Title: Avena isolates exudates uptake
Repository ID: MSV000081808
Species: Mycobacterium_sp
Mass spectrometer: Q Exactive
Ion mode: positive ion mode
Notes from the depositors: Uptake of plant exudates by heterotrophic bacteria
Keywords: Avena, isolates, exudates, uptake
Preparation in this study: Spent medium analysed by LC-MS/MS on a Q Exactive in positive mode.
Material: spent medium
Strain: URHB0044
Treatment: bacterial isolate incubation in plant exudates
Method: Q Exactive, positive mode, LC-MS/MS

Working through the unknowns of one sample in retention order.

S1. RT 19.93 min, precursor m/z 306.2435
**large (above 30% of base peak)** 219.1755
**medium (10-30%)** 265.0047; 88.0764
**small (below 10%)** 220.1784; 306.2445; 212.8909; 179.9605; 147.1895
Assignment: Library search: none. Formula: undetermined. Low-mass fragments fit 88.0764 C4H10NO+.

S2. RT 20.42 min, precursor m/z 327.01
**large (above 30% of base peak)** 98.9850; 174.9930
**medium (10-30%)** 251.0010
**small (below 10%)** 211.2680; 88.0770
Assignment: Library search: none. Formula: undetermined.

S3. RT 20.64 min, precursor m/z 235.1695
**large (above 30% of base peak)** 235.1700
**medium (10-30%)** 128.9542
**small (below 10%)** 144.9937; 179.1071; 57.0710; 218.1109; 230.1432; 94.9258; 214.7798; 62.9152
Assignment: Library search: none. Formula: undetermined. Low-mass fragments fit 57.0710 C4H9+.

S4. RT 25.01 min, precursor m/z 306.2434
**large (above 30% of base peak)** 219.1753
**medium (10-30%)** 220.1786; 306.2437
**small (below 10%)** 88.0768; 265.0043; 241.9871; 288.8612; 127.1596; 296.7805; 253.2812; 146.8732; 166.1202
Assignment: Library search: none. Formula: undetermined. Low-mass fragments fit 88.0768 C4H10NO+.

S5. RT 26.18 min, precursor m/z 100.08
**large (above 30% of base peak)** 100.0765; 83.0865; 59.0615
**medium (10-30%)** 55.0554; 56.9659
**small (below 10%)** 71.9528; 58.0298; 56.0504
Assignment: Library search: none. Formula: undetermined.

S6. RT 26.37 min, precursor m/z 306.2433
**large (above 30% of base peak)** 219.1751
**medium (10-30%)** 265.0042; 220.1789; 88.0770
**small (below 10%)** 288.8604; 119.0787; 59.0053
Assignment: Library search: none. Formula: undetermined.

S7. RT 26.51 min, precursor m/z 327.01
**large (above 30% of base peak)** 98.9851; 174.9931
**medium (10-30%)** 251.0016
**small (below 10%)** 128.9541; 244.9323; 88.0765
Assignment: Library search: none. Formula: undetermined.

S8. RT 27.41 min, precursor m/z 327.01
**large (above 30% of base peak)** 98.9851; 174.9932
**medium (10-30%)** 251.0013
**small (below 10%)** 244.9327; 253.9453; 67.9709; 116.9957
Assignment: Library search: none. Formula: undetermined.

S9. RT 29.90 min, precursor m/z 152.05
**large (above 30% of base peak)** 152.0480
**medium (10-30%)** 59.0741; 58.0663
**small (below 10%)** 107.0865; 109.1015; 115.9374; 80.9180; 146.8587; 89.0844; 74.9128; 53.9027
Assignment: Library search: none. Formula: undetermined.

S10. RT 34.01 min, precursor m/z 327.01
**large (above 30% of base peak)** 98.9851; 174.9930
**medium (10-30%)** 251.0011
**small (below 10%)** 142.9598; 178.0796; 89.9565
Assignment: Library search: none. Formula: undetermined.

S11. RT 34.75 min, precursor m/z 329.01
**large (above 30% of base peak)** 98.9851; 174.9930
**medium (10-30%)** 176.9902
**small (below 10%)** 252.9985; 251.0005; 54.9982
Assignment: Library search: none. Formula: undetermined.

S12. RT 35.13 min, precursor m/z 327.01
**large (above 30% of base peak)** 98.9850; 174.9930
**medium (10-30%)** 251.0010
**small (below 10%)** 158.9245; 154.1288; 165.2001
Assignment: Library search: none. Formula: undetermined.

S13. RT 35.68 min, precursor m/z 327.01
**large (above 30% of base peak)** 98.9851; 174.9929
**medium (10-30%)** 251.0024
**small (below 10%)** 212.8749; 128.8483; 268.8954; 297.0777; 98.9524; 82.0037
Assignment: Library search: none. Formula: undetermined.

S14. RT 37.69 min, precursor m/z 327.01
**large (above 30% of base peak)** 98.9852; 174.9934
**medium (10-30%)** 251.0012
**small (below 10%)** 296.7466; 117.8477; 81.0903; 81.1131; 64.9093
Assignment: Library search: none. Formula: undetermined.

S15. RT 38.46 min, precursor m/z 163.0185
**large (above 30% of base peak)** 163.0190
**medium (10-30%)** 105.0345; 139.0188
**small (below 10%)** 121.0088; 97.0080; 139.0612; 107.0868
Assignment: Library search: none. Formula: undetermined.

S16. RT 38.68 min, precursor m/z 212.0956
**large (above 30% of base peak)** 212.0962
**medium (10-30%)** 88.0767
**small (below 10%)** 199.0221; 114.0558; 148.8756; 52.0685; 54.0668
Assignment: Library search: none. Formula: undetermined. Low-mass fragments fit 88.0767 C4H10NO+.

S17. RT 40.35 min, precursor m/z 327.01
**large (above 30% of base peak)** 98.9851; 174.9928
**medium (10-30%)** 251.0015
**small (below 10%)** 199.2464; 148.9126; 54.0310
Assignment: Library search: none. Formula: undetermined.
